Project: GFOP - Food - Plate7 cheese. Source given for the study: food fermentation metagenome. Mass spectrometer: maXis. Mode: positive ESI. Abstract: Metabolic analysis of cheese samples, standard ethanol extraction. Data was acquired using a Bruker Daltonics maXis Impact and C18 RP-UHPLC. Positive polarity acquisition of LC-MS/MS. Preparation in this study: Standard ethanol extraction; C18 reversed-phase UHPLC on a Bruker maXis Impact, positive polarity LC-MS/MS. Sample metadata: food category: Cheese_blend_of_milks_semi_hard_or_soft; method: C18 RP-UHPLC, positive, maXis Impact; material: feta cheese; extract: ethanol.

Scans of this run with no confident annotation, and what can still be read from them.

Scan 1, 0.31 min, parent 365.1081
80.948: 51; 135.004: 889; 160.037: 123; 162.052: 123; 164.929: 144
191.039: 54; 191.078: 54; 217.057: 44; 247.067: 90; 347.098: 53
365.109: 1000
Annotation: Candidate ion formulas, none certain: C11H23N2NaO8P+ 0.13. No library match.

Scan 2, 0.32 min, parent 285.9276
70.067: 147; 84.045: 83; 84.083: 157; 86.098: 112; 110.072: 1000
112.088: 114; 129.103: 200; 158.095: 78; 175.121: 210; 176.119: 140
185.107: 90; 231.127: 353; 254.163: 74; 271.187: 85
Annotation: By mass alone: 84.045 C4H6NO+. No confident formula. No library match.

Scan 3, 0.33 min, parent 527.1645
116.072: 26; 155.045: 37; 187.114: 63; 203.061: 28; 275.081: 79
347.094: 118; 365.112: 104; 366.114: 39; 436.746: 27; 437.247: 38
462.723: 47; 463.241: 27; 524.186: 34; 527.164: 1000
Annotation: Precursor loses C6H10O5 to 365.112, C12H20O10 to 203.061. No confident formula. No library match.

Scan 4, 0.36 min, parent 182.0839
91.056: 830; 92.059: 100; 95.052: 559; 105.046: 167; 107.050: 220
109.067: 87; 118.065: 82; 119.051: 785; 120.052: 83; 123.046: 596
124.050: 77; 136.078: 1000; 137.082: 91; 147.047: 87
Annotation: Precursor loses CH2O2 to 136.078. No confident formula. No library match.

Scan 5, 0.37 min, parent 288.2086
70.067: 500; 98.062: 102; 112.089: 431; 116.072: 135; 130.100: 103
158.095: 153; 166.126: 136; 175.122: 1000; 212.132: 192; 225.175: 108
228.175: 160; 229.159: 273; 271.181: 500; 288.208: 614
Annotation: Precursor loses NH3 to 271.181. No confident formula. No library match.

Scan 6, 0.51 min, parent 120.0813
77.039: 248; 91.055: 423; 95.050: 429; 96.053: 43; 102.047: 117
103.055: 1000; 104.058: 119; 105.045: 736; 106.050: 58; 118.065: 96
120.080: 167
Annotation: Precursor loses NH3 to 103.055. By mass alone: 118.065 C8H8N+, 103.055 C8H7+, 77.039 C6H5+. No confident formula. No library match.

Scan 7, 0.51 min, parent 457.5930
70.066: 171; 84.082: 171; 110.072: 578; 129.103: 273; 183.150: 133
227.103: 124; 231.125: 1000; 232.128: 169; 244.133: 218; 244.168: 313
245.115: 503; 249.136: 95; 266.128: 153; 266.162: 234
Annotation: By mass alone: 129.103 C6H13N2O+. No confident formula. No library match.

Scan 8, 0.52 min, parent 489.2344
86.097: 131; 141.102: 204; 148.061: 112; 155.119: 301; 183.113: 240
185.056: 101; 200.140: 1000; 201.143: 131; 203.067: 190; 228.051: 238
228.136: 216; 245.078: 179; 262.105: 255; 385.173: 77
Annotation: By mass alone: 141.102 C7H13N2O+, 86.097 C5H12N+. No confident formula. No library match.

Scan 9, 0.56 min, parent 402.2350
70.066: 357; 72.081: 194 <C4H10N+>; 110.071: 744 <C5H8N3+>; 129.101: 304 <C6H13N2O+>; 133.060: 727 <C4H9N2O3+>
143.117: 1000 <C7H15N2O+>; 171.112: 591 <C8H15N2O2+>; 176.117: 214 <C10H14N3+>; 231.124: 907 <C14H17NO2+•>; 232.130: 351
238.165: 228; 246.165: 333; 251.156: 252; 271.187: 167
Annotation: Likely formula C17H31N5O6 ([M+H]+, ion C17H32N5O6+). (p = 0.76)

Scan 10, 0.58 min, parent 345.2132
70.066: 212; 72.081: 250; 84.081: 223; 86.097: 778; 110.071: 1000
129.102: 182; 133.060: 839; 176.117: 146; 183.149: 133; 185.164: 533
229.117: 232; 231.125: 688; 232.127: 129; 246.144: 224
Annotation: By mass alone: 86.097 C5H12N+, 84.081 C5H10N+, 72.081 C4H10N+. Possible markers: 86.097 (leucine or isoleucine immonium), 84.081 (lysine or pipecolate immonium). Candidate ion formulas, none certain: C15H29N4O5+ 0.17. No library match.

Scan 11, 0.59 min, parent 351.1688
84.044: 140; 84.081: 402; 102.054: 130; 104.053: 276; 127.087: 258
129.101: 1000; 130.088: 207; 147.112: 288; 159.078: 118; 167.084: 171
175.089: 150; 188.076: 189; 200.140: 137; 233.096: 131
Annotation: By mass alone: 147.112 C6H15N2O2+, 127.087 C6H11N2O+, 84.081 C5H10N+, 84.044 C4H6NO+. Possible markers: 84.081 (lysine or pipecolate immonium). No confident formula. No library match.

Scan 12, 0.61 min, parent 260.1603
83.061: 457 <C4H7N2+ (loss of C7H15NO4)>; 84.045: 1000 <C4H6NO+ (loss of C7H16N2O3)>; 85.048: 43; 86.096: 574 <C5H12N+ (loss of C6H10N2O4)>; 101.071: 114 <C4H9N2O+ (loss of C7H13NO3)>
129.066: 99 <C5H9N2O2+ (loss of C6H13NO2)>; 132.102: 530 <C6H14NO2+ (loss of C5H8N2O2)>; 141.066: 44 <C6H9N2O2+ (loss of C5H13NO2)>; 152.108: 68; 196.144: 261 <C10H18N3O+ (loss of CH2O2 + H2O)>
197.129: 406 <C10H17N2O2+ (loss of CH5NO2)>; 198.111: 49 <C10H16NO3+ (loss of CH6N2O)>; 242.149: 649 <C11H20N3O3+ (loss of H2O)>; 243.140: 86
Annotation: Tentatively Gln-Leu, CC(C)CC(NC(=O)C(N)CCC(N)=O)C(=O)O or a related isomer (C11H21N3O4, [M+H]+). (p = 0.55).
Possible structures for C11H21N3O4 [M+H]+ (probability): Gln-Leu, CC(C)CC(NC(=O)C(N)CCC(N)=O)C(=O)O 55%; Gln-Ile, CCC(C)C(NC(=O)C(N)CCC(N)=O)C(=O)O 5%; other 40%

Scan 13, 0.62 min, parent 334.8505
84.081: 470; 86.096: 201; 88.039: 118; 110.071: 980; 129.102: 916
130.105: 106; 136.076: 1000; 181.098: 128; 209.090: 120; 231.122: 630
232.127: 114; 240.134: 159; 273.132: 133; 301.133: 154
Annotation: By mass alone: 110.071 C5H8N3+, 88.039 C3H6NO2+, 86.096 C5H12N+, 84.081 C5H10N+. Possible markers: 110.071 (histidine immonium), 86.096 (leucine or isoleucine immonium), 84.081 (lysine or pipecolate immonium). No confident formula. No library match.

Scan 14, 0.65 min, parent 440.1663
84.045: 252 <C4H6NO+>; 102.055: 515 <C4H8NO2+>; 129.065: 155 <C5H9N2O2+>; 136.075: 1000 <C8H10NO+>; 165.054: 666 <C9H9O3+>
167.081: 377 <C8H11N2O2+>; 168.065: 160 <C8H10NO3+>; 182.081: 904 <C9H12NO3+>; 195.075: 381 <C9H11N2O3+>; 213.087: 395 <C9H13N2O4+>
231.098: 897 <C9H15N2O5+>; 241.079: 154; 247.109: 303 <C13H15N2O3+ (loss of C6H11NO6)>; 293.111: 478 <C14H17N2O5+ (loss of C5H9NO4)>
Annotation: Tentatively Glu-Glu-Tyr, NC(CCC(=O)O)C(=O)NC(CCC(=O)O)C(=O)NC(Cc1ccc(O)cc1)C(=O)O or a related isomer (C19H25N3O9, [M+H]+). (p = 0.67).
Possible structures for C19H25N3O9 [M+H]+ (probability): Glu-Glu-Tyr, NC(CCC(=O)O)C(=O)NC(CCC(=O)O)C(=O)NC(Cc1ccc(O)cc1)C(=O)O 67%; other 33%

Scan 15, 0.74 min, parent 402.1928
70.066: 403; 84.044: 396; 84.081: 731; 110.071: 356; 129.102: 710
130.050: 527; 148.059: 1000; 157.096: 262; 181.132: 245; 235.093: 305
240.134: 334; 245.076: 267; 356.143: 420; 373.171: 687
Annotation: By mass alone: 130.050 C5H8NO3+, 129.102 C6H13N2O+, 84.081 C5H10N+, 84.044 C4H6NO+. Possible markers: 84.081 (lysine or pipecolate immonium), 84.044 (glutamate or glutamine fragment). No confident formula. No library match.
